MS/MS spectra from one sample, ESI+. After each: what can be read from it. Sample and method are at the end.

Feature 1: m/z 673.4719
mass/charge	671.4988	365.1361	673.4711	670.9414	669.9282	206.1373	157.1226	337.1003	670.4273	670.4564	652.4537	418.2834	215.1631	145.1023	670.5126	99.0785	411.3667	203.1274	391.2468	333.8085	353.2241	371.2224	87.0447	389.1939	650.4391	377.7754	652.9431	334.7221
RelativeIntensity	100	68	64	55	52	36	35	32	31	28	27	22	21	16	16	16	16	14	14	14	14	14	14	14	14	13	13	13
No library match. No confident formula. Small ions: 157.1226 C9H17O2+, 87.0447 C4H7O2+. Observed at 528 s.

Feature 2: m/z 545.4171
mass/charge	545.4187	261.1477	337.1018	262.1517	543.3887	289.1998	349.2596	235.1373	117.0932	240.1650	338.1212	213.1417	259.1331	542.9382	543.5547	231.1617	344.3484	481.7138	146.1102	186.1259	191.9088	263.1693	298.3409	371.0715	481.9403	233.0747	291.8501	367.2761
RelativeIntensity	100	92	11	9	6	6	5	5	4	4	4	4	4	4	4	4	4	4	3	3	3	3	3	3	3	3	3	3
Ion formula probably C34H57O5+. A better scan would help confirm this. (p = 0.72). Observed at 533 s.
Peak assignments: 545.4187 = C34H57O5+ precursor; 261.1477 = C16H21O3+; 259.1331 = C16H19O3+

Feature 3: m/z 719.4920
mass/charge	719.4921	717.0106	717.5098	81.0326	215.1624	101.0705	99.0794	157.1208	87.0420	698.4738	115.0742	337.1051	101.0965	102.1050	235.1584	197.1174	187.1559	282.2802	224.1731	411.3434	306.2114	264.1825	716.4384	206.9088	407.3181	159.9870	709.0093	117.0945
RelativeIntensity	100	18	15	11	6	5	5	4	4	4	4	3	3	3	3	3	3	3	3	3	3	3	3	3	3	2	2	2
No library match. No confident formula. Small ions: 101.0965 C6H13O+, 101.0705 C4H9N2O+. Observed at 534 s.

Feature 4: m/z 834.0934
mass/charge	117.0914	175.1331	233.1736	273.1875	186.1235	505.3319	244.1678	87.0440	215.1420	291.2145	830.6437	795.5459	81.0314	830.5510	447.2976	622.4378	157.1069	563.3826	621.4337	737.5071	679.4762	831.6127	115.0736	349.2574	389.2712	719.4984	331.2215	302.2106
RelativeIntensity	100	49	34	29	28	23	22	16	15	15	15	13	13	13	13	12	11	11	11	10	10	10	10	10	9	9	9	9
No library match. No confident formula. Small ions: 117.0914 C6H13O2+, 87.0440 C4H7O2+. Observed at 534 s.

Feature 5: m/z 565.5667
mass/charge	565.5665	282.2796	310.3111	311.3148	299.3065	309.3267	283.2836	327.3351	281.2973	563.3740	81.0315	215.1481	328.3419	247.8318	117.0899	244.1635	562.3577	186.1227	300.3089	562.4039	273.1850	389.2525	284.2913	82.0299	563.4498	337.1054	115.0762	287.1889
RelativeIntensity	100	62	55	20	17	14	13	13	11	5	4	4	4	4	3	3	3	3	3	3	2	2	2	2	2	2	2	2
Likely N-[2-(hexadecanoylamino)ethyl]octadecanamide, CCCCCCCCCCCCCCCCCC(=O)NCCNC(=O)CCCCCCCCCCCCCCC or a close isomer (C36H72N2O2, [M+H]+). Likely class: Fatty Acyls. A better scan would help confirm this. (p = 0.71). Observed at 535 s.
Peak assignments: 565.5665 = C36H73N2O2+ precursor; 310.3111 = C20H40NO+; 309.3267 = C20H41N2+; 299.3065 = C18H39N2O+; 282.2796 = C18H36NO+
Chance of each structure for C36H72N2O2 [M+H]+: N-[2-(hexadecanoylamino)ethyl]octadecanamide, CCCCCCCCCCCCCCCCCC(=O)NCCNC(=O)CCCCCCCCCCCCCCC 0.71; other 0.29

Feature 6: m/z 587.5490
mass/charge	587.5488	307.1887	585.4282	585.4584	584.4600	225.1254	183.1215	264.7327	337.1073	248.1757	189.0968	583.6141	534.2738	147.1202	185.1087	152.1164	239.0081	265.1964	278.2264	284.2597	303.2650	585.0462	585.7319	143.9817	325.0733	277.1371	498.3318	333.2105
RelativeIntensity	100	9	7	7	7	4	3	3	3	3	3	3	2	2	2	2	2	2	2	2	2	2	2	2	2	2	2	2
The ion is C36H72N2NaO2+. Another ion of the same compound would help confirm this. Observed at 535 s.

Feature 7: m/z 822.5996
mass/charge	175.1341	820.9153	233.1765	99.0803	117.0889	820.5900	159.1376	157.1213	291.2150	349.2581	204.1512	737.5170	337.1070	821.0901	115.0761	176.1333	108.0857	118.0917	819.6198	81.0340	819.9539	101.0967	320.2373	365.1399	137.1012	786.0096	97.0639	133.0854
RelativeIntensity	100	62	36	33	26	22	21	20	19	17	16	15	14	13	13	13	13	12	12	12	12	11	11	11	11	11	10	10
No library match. No confident formula. Small ions: 115.0761 C6H11O2+, 101.0967 C6H13O+, 99.0803 C6H11O+, 81.0340 C5H5O+. Observed at 535 s.

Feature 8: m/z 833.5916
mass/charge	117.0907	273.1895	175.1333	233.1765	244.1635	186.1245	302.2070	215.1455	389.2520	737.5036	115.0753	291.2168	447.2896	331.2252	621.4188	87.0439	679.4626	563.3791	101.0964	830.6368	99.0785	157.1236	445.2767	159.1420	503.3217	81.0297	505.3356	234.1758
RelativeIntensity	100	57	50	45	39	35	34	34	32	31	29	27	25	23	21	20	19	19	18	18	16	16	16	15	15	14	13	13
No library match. No confident formula. Small ions: 115.0753 C6H11O2+, 101.0964 C6H13O+, 87.0439 C4H7O2+. Observed at 536 s.

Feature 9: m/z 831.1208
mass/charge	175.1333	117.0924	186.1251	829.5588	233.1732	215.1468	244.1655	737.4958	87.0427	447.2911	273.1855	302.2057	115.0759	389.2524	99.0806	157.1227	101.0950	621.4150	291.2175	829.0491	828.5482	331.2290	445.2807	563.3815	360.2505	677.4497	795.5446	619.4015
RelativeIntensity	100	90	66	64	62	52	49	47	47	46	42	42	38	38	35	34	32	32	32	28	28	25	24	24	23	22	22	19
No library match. No confident formula. Small ions: 157.1227 C9H17O2+, 115.0759 C6H11O2+, 99.0806 C6H11O+. Observed at 538 s.

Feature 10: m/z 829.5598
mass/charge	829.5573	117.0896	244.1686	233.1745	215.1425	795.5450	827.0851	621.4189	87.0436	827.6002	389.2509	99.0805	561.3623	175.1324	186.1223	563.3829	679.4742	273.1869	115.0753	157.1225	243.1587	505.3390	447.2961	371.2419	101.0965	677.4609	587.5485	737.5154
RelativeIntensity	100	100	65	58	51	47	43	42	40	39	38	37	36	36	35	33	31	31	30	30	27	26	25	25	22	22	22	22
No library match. No confident formula. Small ions: 157.1225 C9H17O2+, 115.0753 C6H11O2+, 101.0965 C6H13O+, 99.0805 C6H11O+, 87.0436 C4H7O2+. Observed at 539 s.

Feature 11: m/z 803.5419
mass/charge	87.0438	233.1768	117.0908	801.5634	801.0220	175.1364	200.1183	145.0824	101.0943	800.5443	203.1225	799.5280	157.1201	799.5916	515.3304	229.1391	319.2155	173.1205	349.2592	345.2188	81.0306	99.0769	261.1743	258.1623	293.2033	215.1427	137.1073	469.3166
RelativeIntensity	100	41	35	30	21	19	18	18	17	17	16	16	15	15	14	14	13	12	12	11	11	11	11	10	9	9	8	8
Ion formula probably C48H76NaO8+. A better scan would help confirm this. Observed at 540 s.

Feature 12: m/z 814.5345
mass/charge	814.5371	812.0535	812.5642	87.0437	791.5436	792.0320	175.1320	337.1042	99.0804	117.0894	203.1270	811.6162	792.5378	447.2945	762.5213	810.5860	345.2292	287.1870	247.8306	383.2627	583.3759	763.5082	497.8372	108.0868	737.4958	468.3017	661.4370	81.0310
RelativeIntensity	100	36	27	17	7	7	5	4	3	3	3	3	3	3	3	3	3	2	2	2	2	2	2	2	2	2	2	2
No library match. No confident formula. Small ions: 99.0804 C6H11O+, 87.0437 C4H7O2+. Observed at 540 s.

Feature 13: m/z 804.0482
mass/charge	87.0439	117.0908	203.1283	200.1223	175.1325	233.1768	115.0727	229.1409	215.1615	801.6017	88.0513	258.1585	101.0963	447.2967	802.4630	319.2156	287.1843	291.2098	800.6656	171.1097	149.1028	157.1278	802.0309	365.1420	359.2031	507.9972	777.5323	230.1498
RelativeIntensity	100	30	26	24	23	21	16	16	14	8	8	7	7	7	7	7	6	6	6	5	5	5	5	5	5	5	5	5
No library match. No confident formula. Small ions: 101.0963 C6H13O+, 87.0439 C4H7O2+. Observed at 541 s.

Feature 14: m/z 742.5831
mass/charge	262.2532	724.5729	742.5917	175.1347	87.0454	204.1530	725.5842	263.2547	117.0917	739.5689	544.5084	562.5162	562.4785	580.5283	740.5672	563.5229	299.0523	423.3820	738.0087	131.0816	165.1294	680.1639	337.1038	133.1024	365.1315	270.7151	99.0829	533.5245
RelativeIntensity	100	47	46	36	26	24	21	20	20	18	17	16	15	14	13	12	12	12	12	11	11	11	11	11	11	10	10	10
Ion C42H80NO9+, likely [M+H]+ of C42H79NO9; structure open. Observed at 542 s.

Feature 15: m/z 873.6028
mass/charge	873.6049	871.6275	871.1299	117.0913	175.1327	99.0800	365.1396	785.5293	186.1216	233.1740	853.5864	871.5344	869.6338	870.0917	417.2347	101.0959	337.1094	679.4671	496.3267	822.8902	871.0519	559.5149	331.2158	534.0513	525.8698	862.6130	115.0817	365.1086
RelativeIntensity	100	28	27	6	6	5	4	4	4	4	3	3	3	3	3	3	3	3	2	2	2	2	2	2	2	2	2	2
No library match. No confident formula. Small ions: 117.0913 C6H13O2+, 101.0959 C6H13O+. Observed at 543 s.

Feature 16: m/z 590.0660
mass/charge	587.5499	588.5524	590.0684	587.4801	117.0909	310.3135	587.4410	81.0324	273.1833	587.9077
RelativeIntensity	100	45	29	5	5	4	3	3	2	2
Likely inorganic or metal-containing ion. A better scan would help confirm this. (p = 0.78). Observed at 544 s.

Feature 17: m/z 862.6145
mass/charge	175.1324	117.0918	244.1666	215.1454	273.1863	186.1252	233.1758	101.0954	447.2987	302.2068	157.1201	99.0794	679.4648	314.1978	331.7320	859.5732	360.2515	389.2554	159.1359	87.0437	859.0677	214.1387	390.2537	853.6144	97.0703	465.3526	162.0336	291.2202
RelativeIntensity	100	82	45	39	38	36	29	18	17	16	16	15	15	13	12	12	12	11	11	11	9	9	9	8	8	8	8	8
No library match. No confident formula. Small ions: 117.0918 C6H13O2+, 87.0437 C4H7O2+. Observed at 545 s.

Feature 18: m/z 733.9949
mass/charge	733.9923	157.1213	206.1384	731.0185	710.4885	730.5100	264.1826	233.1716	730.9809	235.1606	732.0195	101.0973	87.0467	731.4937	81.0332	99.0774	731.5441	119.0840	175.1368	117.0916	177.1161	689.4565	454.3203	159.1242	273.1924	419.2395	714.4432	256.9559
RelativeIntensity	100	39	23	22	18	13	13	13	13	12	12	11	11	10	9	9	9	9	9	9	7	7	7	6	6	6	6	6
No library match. No confident formula. Small ions: 159.1242 C6H15N4O+, 117.0916 C6H13O2+. Observed at 545 s.

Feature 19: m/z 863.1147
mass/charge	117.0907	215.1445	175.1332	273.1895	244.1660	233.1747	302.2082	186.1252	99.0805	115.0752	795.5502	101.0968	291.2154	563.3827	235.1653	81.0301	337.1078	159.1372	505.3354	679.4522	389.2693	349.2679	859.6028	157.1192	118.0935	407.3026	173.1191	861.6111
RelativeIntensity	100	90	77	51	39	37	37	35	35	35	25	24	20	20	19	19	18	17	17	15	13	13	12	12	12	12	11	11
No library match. No confident formula. Small ions: 115.0752 C6H11O2+, 101.0968 C6H13O+, 99.0805 C6H11O+. Observed at 546 s.

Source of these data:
Sample origin: Homo sapiens
Mass spectrometer: maXis
Material: feces
Dataset: Danone fermentation study
Tags: fecal, fermentation, fermented foods
